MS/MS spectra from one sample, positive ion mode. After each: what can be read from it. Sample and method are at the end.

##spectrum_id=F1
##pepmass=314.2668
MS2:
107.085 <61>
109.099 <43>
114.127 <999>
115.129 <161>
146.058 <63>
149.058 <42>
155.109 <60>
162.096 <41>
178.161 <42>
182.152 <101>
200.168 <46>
Best ion formula, uncertain: C18H36NO3+. (p = 0.84). tR 6.3 min.

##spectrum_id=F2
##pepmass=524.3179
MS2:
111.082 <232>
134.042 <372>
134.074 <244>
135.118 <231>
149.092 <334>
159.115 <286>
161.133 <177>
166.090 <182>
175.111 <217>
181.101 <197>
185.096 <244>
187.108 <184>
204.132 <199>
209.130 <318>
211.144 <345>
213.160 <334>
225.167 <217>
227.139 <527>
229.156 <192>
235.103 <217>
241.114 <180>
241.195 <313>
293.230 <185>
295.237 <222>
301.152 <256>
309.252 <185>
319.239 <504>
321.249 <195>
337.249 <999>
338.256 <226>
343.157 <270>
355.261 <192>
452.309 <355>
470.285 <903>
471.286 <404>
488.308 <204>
Neutral losses: 3 H2O to 470.285. Best ion formula, uncertain: C28H46NO8+. tR 6.3 min.

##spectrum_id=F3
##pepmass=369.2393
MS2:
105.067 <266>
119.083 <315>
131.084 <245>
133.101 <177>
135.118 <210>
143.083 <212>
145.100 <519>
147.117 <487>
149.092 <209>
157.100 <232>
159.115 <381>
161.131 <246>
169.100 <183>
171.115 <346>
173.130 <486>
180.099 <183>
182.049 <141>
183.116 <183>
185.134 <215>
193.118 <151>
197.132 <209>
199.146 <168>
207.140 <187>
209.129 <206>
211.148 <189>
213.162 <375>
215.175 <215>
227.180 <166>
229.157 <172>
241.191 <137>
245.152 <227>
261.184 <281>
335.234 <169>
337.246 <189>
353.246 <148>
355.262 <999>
Best ion formula, uncertain: C24H33O3+. Another ion of the same compound would help confirm this. (p = 0.50). tR 6.2 min.

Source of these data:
Listed for the study as a whole: Homo sapiens, Rattus norvegicus
Acquired on: maXis
Preparation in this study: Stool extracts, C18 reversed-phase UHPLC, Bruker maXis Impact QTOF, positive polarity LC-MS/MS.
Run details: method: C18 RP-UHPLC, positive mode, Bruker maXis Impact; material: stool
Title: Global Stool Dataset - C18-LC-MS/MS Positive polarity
Keywords: Stool
